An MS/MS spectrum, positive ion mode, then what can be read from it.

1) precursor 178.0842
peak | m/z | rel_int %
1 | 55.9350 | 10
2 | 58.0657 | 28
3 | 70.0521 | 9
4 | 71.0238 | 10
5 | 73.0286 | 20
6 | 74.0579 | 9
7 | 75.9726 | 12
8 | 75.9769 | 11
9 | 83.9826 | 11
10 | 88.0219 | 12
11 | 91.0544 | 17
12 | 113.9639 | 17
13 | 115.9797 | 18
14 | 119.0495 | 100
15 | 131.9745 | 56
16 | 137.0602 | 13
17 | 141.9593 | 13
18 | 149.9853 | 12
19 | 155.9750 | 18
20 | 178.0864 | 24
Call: Composition C8H13NNaO2+; not identified further. This ion alone may not settle the call. Observed at 0.8 min.

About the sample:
Sample origin: Homo sapiens
MS platform: Q Exactive
Material: serum
Project: U19 T1000 Serum Untargeted Metabolomics
